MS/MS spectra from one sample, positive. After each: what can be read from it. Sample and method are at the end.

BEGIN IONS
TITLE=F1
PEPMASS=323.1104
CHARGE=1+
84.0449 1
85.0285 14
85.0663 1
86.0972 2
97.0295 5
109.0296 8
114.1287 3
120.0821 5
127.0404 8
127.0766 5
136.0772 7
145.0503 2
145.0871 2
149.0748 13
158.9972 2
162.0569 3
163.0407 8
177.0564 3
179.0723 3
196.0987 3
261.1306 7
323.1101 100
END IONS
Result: Small ions: 114.1287 C7H16N+, 86.0972 C5H12N+, 85.0285 C4H5O2+, 84.0449 C4H6NO+. Formula: undetermined. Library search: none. Elutes at 1.5 min.

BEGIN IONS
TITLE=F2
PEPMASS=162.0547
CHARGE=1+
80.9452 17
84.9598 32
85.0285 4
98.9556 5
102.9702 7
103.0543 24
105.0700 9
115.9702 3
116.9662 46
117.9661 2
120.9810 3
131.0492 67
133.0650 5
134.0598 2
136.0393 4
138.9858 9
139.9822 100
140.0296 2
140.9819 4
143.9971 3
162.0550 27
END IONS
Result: Tentative composition C9H8NO2+. May be an in-source fragment. Much of the strong signal is not assigned to this ion. Elutes at 1.5 min.

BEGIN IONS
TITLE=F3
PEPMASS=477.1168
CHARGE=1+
85.0285 4 C4H5O2+
109.0524 4
124.0394 8 C6H6NO2+
153.0007 4
162.0187 4
169.0195 3
170.0271 7 C7H8NO2S+
180.0140 3
180.0317 12
208.0067 4 C9H6NO3S+
210.0252 3
226.0170 100 C9H8NO4S+
227.0203 13
228.0177 3
297.0539 6 C12H13N2O5S+
315.0639 28 C12H15N2O6S+
316.0676 4
447.3457 2
END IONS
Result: Likely formula C18H24N2O11S ([M+H]+, ion C18H25N2O11S+). Estimated probability 0.73. Elutes at 1.5 min.

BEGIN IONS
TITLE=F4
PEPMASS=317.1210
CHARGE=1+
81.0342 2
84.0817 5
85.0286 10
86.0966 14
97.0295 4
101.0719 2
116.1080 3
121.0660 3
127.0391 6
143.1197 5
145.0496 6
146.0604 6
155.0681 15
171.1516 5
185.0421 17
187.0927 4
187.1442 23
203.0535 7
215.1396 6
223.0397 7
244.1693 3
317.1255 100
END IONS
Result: Mass differences fit C6H10O5 to 155.0681. Small ions: 116.1080 C6H14NO+, 101.0719 C4H9N2O+, 86.0966 C5H12N+, 85.0286 C4H5O2+, 84.0817 C5H10N+, 81.0342 C5H5O+. Often a marker: 86.0966 (leucine or isoleucine immonium), 84.0817 (lysine or pipecolate immonium); isomers are possible. Formula: undetermined. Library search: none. Elutes at 1.6 min.

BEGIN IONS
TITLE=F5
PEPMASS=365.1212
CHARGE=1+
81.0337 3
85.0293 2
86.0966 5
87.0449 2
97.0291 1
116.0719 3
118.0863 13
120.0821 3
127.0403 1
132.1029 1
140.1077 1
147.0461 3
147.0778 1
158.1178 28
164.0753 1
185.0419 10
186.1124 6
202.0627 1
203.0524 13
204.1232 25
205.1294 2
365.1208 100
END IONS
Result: Small ions: 158.1178 C8H16NO2+, 118.0863 C5H12NO2+, 87.0449 C4H7O2+, 86.0966 C5H12N+, 85.0293 C4H5O2+, 81.0337 C5H5O+. Often a marker: 86.0966 (leucine or isoleucine immonium); isomers are possible. Formula: undetermined. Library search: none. Elutes at 1.5 min.

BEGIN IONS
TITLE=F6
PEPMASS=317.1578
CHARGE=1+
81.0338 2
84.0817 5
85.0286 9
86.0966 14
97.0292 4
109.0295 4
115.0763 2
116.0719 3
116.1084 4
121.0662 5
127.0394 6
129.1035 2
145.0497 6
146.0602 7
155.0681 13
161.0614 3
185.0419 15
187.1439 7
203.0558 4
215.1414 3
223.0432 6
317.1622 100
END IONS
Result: Small ions: 115.0763 C6H11O2+, 97.0292 C5H5O2+, 86.0966 C5H12N+, 85.0286 C4H5O2+, 84.0817 C5H10N+, 81.0338 C5H5O+. Often a marker: 86.0966 (leucine or isoleucine immonium), 84.0817 (lysine or pipecolate immonium); isomers are possible. Formula: undetermined. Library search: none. Elutes at 1.6 min.

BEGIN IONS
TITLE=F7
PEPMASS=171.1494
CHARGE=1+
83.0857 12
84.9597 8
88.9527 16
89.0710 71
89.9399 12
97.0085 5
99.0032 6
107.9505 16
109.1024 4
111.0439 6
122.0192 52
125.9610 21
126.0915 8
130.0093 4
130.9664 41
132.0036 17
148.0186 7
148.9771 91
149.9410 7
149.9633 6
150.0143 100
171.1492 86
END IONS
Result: Tentative composition C9H19N2O+. May be an in-source fragment. Much of the strong signal is not assigned to this ion. Elutes at 1.5 min.

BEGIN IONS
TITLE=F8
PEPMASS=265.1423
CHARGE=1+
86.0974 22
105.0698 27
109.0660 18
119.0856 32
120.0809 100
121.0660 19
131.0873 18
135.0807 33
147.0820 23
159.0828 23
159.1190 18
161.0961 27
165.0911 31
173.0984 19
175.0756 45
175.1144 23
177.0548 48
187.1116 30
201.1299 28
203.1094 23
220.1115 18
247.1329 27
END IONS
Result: Mass differences fit H2O to 247.1329, C6H10O4 to 119.0856. Small ions: 135.0807 C9H11O+, 120.0809 C8H10N+, 119.0856 C9H11+, 105.0698 C8H9+, 86.0974 C5H12N+. Often a marker: 120.0809 (phenylalanine immonium), 86.0974 (leucine or isoleucine immonium); isomers are possible. Formula: undetermined. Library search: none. Elutes at 1.6 min.

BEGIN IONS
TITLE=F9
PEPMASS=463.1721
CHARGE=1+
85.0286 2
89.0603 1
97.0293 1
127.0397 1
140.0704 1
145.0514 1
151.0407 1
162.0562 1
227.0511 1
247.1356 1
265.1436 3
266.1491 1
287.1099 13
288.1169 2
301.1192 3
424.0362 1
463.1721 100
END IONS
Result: Mass differences fit C6H10O5 to 301.1192. Small ions: 127.0397 C6H7O3+, 85.0286 C4H5O2+. Formula: undetermined. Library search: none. Elutes at 1.5 min.

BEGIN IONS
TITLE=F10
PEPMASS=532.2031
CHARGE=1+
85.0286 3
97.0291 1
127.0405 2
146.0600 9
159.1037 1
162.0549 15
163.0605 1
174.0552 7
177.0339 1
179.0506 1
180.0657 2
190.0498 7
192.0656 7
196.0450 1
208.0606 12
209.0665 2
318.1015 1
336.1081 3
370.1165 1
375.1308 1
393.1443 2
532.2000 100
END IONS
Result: Candidate ion formulas, none certain: C23H34NO13+ 0.80. Under C23H34NO13+: peaks explained: 375.1308 C16H23O10+, 336.1081 C16H18NO7+, 318.1015 C9H20NO11+, 208.0606 C10H10NO4+, 196.0450 C5H10NO7+, 192.0656 C10H10NO3+, 190.0498 C10H8NO3+, 180.0657 C9H10NO3+, 174.0552 C10H8NO2+, 162.0549 C9H8NO2+, 97.0291 C5H5O2+, 85.0286 C4H5O2+. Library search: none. Elutes at 1.5 min.

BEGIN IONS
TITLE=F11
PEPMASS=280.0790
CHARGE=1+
81.0707 20 C6H9+
83.0111 13 C2H4NaO2+
83.0860 10 C6H11+
85.0285 28 C4H5O2+
86.0970 12 C5H12N+
91.0549 7 C7H7+
95.0865 13 C7H11+
97.0292 16 C5H5O2+
97.1022 13 C7H13+
120.0454 13 C7H6NO+
120.0810 81 C8H10N+
134.0811 38 C5H12NO3+
146.0619 14
147.0442 32 C9H7O2+
149.0253 13
188.0320 35 C8H7NNaO3+ loss of C3H8O3
204.1046 16
218.0446 10
235.1470 7
245.2287 7
248.0536 24 C10H11NNaO5+ loss of CH4O
280.0786 100 C11H15NNaO6+ precursor
END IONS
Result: Tentative composition C11H15NNaO6+. This scan alone may not settle the call. Estimated probability 0.76. Elutes at 1.6 min.

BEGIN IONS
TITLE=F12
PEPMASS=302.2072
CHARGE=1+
84.0445 7 C4H6NO+
86.0966 100 C5H12N+
87.0562 4 C3H7N2O+
87.1000 5
104.0705 5 C4H10NO2+
125.0611 4
142.0882 3
143.0718 5
143.0835 8
144.0656 35 C6H10NO3+
145.0304 3
166.0500 71 C8H8NO3+
166.0887 3
167.0560 5
173.1286 41 C8H17N2O2+
177.0547 14
185.1649 87 C10H21N2O+
186.1685 11
189.1237 9 C8H17N2O3+
201.1236 10 C9H17N2O3+
213.1599 27 C11H21N2O2+ loss of C3H7NO2
214.1669 5
END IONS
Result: Tentative composition C14H28N3O4+. This scan alone may not settle the call. Estimated probability 0.60. Elutes at 1.6 min.

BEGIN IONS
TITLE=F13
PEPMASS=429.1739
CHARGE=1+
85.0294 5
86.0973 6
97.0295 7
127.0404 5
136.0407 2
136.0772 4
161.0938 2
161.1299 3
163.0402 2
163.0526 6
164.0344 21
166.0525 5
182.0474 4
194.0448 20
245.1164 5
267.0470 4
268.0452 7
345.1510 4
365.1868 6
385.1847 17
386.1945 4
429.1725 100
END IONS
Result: Mass differences fit CO2 to 385.1847. Small ions: 86.0973 C5H12N+, 85.0294 C4H5O2+. Often a marker: 86.0973 (leucine or isoleucine immonium); isomers are possible. Formula: undetermined. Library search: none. Elutes at 1.5 min.

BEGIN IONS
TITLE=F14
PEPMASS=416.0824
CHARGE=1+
81.0336 16 C5H5O+
85.0286 48 C4H5O2+
86.0966 23 C5H12N+
87.0078 10 C3H3O3+
97.0285 22 C5H5O2+
99.0441 10 C5H7O2+
105.0183 23 C3H5O4+
109.0284 39 C6H5O2+
127.0390 61 C6H7O3+
128.0433 5
145.0305 5
145.0496 20 C6H9O4+
152.0364 7
159.0289 16 C6H7O5+
161.0598 13 C10H9O2+
163.0390 100 C9H7O3+
166.0523 6
168.0292 51 C7H6NO4+
172.1099 5
193.0889 5
213.0429 9
231.0537 14 C12H9NO4+•
END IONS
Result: Likely formula C16H17NO12 ([M+H]+, ion C16H18NO12+). Estimated probability 0.78. Elutes at 1.6 min.

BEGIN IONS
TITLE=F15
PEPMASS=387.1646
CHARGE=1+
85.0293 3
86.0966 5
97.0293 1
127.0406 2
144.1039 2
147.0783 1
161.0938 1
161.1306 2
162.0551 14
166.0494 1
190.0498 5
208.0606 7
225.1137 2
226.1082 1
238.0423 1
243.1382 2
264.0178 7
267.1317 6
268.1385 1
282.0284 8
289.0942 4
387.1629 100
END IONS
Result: Small ions: 97.0293 C5H5O2+, 86.0966 C5H12N+, 85.0293 C4H5O2+. Often a marker: 86.0966 (leucine or isoleucine immonium); isomers are possible. Formula: undetermined. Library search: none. Elutes at 1.5 min.

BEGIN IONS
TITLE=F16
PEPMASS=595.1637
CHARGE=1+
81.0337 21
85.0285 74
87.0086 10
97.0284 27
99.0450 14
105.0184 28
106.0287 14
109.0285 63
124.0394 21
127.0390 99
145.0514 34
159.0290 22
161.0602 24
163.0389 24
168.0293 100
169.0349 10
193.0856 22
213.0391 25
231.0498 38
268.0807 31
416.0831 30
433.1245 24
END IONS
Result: Small ions: 105.0184 C3H5O4+, 99.0450 C5H7O2+, 87.0086 C3H3O3+, 85.0285 C4H5O2+, 81.0337 C5H5O+. Formula: undetermined. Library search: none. Elutes at 1.5 min.

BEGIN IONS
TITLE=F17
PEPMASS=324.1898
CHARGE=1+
83.0856 8 C6H11+
85.0286 17 C4H5O2+
97.0294 6 C5H5O2+
111.0806 8 C7H11O+
114.1278 91 C7H16N+
115.1314 15
117.0923 6
127.0390 8 C6H7O3+
129.0911 52 C7H13O2+
136.0774 6
145.0512 4
147.1016 9 C7H15O3+
163.0390 22 C9H7O3+
163.0511 4
164.0359 4
179.0730 6
196.0996 6
213.1261 6
227.1417 2
239.1408 7
296.1578 15 C12H23N3NaO4+ loss of C2H4
324.1892 100 C14H27N3NaO4+ precursor
END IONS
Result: Tentative composition C14H27N3NaO4+. The call may need more than this one scan. Estimated probability 0.70. Elutes at 1.6 min.

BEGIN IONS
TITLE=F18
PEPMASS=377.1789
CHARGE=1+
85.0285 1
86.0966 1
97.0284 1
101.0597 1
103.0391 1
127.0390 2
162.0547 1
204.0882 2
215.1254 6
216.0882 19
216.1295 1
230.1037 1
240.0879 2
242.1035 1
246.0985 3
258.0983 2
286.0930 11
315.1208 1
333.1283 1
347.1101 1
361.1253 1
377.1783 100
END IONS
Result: Tentative composition C15H30NaO9+. This scan alone may not settle the call. Elutes at 1.6 min.

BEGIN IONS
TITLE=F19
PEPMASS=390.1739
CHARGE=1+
84.0454 3
85.0293 4
86.0966 6
121.0299 13
122.0332 4
144.0673 2
149.0235 100 C8H5O3+
150.0287 3
161.0600 6 C10H9O2+
167.0341 12 C8H7O4+
193.0858 16 C11H13O3+
194.0448 13 C9H8NO4+
211.1471 2
212.0588 3
228.1208 8
229.1075 3
229.1582 4
307.1682 2
390.1738 98 C17H28NO9+ precursor
END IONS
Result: Tentatively Syringin, COc1cc(C=CCO)cc(OC)c1OC1OC(CO)C(O)C(O)C1O or a related isomer (C17H24O9, [M+NH4]+). Estimated probability 0.52. Elutes at 1.6 min.
Structure candidates for C17H24O9 [M+NH4]+, most likely first: Syringin, COc1cc(C=CCO)cc(OC)c1OC1OC(CO)C(O)C(O)C1O: 0.52; COc1ccc(C=CCO)c(OC)c1OC1OC(CO)C(O)C(O)C1O: 0.04; C=CC(O)c1cc(OC)c(OC2OC(CO)C(O)C(O)C2O)c(OC)c1: 0.03; something else: 0.41

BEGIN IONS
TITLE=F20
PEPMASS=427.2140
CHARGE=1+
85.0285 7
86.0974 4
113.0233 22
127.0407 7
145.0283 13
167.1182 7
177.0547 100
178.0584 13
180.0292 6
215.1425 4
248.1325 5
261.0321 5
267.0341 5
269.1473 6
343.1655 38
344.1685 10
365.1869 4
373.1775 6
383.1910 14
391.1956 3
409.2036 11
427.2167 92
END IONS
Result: Mass differences fit H2O to 409.2036. Small ions: 113.0233 C5H5O3+, 85.0285 C4H5O2+. Formula: undetermined. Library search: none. Elutes at 1.6 min.

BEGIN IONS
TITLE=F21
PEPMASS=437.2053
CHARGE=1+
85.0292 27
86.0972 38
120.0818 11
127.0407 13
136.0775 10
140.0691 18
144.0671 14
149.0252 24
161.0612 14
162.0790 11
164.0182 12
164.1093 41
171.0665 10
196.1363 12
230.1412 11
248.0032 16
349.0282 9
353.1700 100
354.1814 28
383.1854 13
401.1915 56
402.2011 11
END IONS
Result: Small ions: 86.0972 C5H12N+, 85.0292 C4H5O2+. Often a marker: 86.0972 (leucine or isoleucine immonium); isomers are possible. Formula: undetermined. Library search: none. Elutes at 1.5 min.

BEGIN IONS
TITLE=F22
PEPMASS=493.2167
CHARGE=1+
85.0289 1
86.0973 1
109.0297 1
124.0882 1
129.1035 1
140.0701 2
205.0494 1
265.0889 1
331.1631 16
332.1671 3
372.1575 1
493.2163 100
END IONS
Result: Mass differences fit C6H10O5 to 331.1631. Small ions: 85.0289 C4H5O2+. Formula: undetermined. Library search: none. Elutes at 1.6 min.

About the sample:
Source: Zea mays with Bacillus subtilis
MS platform: Q-Exactive
Preparation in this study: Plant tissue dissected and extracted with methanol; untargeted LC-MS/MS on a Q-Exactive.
Material: corn plant tissue
Extract: methanol
Treatment: Bacillus subtilis inoculation
Title: Corn-Bacillus Interaction V
Tags: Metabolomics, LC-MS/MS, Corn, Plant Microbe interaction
